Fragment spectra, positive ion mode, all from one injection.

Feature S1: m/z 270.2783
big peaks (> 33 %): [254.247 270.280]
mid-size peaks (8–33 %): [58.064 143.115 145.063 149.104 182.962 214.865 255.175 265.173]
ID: Ion formula probably C17H36NO+. This scan alone may not settle the call. Much of the strong signal is not assigned to this ion. Observed at 581 s.

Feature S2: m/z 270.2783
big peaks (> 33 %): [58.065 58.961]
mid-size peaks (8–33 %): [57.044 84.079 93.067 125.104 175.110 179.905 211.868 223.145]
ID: Ion formula probably C17H36NO+. Much of the strong signal is not assigned to this ion. Observed at 581 s.

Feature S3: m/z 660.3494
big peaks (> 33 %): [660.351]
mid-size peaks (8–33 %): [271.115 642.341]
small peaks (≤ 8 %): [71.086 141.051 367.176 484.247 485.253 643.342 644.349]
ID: Losses from the precursor: H2O to 642.341. Tentative formulas, best first: C37H51NNaO8+ (71% of fragment height). If right, neutral C37H51NO8, [M+Na]+. Under C37H51NNaO8+: assigned ions: 642.341 C37H49NNaO7+, 484.247 C29H35NNaO4+, 367.176 C19H27O7+, 271.115 C11H20NaO6+, 141.051 C5H10NaO3+, 71.086 C5H11+. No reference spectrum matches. Observed at 581 s.

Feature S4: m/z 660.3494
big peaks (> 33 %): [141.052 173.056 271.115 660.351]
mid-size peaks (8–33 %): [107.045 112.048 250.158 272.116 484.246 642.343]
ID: Losses from the precursor: H2O to 642.343. Small ions: 173.056 C6H9N2O4+. No confident formula. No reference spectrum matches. Observed at 581 s.

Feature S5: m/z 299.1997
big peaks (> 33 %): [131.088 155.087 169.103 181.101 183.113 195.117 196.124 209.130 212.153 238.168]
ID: Ion formula C20H27O2+; adduct and structure open. Observed at 582 s.

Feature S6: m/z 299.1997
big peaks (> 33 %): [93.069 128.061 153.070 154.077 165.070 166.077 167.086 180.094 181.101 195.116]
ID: Ion formula C20H27O2+; adduct and structure open. This scan alone may not settle the call. Observed at 582 s.

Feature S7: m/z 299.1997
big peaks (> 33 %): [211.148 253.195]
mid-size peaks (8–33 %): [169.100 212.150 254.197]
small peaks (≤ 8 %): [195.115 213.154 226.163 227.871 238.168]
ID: Ion formula C20H27O2+; adduct and structure open. This scan alone may not settle the call. (p = 0.96). Observed at 583 s.
Peak formulas, by exact mass: 211.148: C16H19+ loss of C4H8O2; 253.195: C19H25+ loss of CH2O2

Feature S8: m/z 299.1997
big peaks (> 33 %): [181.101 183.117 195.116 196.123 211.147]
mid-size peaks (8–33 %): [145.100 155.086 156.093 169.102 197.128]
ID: Ion formula C20H27O2+; adduct and structure open. This scan alone may not settle the call. Observed at 583 s.

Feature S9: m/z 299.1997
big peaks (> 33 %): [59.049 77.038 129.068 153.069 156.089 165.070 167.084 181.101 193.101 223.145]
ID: Small ions: 77.038 C6H5+, 59.049 C3H7O+. No confident formula. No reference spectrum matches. Observed at 583 s.

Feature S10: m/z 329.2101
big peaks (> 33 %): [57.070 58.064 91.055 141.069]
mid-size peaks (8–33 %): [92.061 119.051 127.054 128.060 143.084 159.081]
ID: Ion formula C21H29O3+; adduct and structure open. Observed at 584 s.

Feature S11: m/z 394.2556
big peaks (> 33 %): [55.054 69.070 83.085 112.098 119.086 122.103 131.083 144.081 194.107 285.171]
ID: Small ions: 144.081 C10H10N+, 119.086 C9H11+, 83.085 C6H11+, 69.070 C5H9+, 55.054 C4H7+. No confident formula. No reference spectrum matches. Observed at 584 s.

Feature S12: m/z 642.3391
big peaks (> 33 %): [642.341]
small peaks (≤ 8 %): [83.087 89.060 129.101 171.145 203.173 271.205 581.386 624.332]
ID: Ion formula probably C37H49NNaO7+. This ion alone may not settle the call. Observed at 585 s.

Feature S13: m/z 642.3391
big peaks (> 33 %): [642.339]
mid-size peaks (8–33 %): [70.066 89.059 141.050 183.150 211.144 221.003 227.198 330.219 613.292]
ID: Ion formula probably C37H49NNaO7+. This ion alone may not settle the call. Observed at 585 s.

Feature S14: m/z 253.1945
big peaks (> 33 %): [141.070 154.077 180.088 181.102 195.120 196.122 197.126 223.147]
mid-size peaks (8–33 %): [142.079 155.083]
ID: Small ions: 141.070 C11H9+. No confident formula. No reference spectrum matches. Observed at 585 s.

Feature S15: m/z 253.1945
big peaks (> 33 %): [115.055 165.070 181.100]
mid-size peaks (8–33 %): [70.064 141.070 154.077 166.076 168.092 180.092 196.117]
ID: Small ions: 141.070 C11H9+, 115.055 C9H7+. No confident formula. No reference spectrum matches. Observed at 586 s.

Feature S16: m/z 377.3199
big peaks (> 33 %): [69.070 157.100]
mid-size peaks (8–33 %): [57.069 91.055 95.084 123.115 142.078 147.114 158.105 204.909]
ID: Ion formula C28H41+; adduct and structure open. This scan alone may not settle the call. (p = 0.96). Observed at 586 s.
Chance of each structure for C28H44O2 [M+H-2H2O]+: CC1=C(C=CC2=CCCC3(C)C2CCC3C(C)C=CC(C)C(C)C)CC(O)CC1O, p=0.06; CC(C)C(C)C=CC(C)C1CCC2C3=C(CCC21C)C1(C)CCC(O)CC1(O)C=C3 (in silico), p=0.05; not listed, p=0.89
Peak formulas, by exact mass: 69.070: C5H9+; 91.055: C7H7+; 142.078: C11H10+•

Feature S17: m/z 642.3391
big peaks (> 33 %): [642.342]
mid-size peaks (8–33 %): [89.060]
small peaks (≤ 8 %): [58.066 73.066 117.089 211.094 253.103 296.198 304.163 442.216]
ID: Ion formula probably C37H49NNaO7+. This ion alone may not settle the call. (p = 0.54). Observed at 587 s.
Peak formulas, by exact mass: 58.066: C3H8N+; 211.094: C9H16NaO4+; 253.103: C20H13+; 296.198: C18H27NNaO+; 442.216: C29H30O4+•; 642.342: C37H49NNaO7+ (precursor)

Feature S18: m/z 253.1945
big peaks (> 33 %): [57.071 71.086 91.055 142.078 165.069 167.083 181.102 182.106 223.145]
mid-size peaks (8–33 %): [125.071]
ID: Ion formula probably C19H25+. This scan alone may not settle the call. Much of the strong signal is not assigned to this ion. Observed at 587 s.

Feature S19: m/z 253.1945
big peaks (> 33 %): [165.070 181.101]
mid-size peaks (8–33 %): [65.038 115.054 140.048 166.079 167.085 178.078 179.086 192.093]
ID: Ion formula probably C19H25+. This scan alone may not settle the call. Much of the strong signal is not assigned to this ion. Observed at 587 s.

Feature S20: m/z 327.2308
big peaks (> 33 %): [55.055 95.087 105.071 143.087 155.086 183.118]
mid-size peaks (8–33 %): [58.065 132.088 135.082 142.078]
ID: Ion formula C22H31O2+; adduct and structure open. Observed at 587 s.

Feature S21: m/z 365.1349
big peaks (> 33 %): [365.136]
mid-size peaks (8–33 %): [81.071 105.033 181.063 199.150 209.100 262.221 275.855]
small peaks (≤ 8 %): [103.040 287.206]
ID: Ion formula probably C20H22NaO5+. This scan alone may not settle the call. Observed at 588 s.

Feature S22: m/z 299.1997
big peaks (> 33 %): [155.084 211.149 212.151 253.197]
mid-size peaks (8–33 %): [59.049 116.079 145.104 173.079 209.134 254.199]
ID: Ion formula C20H27O2+; adduct and structure open. Observed at 589 s.

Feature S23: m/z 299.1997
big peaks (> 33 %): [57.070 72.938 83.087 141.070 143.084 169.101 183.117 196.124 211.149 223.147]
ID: Ion formula probably C20H27O2+. Observed at 589 s.

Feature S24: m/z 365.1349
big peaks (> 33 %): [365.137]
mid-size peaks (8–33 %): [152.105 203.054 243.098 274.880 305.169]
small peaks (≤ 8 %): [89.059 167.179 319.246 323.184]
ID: Ion formula probably C20H22NaO5+. This scan alone may not settle the call. Observed at 591 s.

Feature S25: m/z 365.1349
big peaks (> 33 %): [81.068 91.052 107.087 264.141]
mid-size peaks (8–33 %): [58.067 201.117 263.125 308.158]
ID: Ion formula probably C20H22NaO5+. Observed at 591 s.

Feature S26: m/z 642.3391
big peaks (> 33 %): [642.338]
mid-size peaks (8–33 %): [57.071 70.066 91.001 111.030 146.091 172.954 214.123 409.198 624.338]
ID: Small ions: 70.066 C4H8N+, 57.071 C4H9+. No confident formula. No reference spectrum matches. Observed at 593 s.

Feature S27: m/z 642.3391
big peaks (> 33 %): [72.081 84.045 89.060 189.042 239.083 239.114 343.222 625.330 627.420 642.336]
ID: Small ions: 89.060 C4H9O2+, 72.081 C4H10N+. No confident formula. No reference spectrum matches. Observed at 594 s.

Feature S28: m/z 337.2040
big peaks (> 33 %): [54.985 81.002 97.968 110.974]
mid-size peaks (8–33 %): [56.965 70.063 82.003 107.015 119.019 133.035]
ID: No confident formula. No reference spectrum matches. Observed at 597 s.

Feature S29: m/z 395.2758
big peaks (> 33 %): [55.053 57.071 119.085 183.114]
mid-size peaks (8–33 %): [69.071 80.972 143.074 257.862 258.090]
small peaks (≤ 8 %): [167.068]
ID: Small ions: 119.085 C9H11+, 69.071 C5H9+. No confident formula. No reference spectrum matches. Observed at 598 s.

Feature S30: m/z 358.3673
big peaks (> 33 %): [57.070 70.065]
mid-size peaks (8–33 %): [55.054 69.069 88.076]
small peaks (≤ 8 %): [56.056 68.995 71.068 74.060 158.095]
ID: Ion formula C22H48NO2+; adduct and structure open. This scan alone may not settle the call. (p = 0.98). Observed at 599 s.
Peak formulas, by exact mass: 55.054: C4H7+; 57.070: C4H9+

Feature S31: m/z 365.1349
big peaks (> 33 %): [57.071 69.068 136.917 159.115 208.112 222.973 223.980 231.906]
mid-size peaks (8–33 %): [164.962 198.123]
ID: Ion formula probably C20H22NaO5+. This scan alone may not settle the call. Much of the strong signal is not assigned to this ion. Observed at 599 s.

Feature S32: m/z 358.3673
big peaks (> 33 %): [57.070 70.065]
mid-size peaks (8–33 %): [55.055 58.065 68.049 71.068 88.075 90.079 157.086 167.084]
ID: Likely formula C22H47NO2 ([M+H]+, ion C22H48NO2+). This scan alone may not settle the call. (p = 0.75). Observed at 601 s.
Peak formulas, by exact mass: 55.055: C4H7+; 57.070: C4H9+; 58.065: C3H8N+; 68.049: C4H6N+; 70.065: C4H8N+; 88.075: C4H10NO+

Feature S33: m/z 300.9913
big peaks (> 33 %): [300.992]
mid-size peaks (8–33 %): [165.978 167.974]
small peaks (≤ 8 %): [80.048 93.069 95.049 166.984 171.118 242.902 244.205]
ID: Ion formula probably C14H9N2S3+. Observed at 603 s.

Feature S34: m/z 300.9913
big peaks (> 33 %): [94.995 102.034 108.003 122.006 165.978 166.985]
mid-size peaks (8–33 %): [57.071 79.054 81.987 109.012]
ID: Likely formula C14H8N2S3 ([M+H]+, ion C14H9N2S3+). (p = 0.81). Observed at 603 s.
Chance of each structure for C14H8N2S3 [M+H]+: 2-(1,3-benzothiazol-2-ylsulfanyl)-1,3-benzothiazole, c1ccc2sc(Sc3nc4ccccc4s3)nc2c1, p=0.38; N#CC(=Cc1cccs1)Sc1nc2ccccc2s1, p=0.11; not listed, p=0.51
Peak formulas, by exact mass: 81.987: C4H2S+•; 94.995: C5H3S+; 102.034: C7H4N+; 108.003: C6H4S+•; 122.006: C6H4NS+; 165.978: C7H4NS2+

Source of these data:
Sample origin: Tolypocladium inflatum
Acquired on: 6545 Q-TOF LC/MS
Preparation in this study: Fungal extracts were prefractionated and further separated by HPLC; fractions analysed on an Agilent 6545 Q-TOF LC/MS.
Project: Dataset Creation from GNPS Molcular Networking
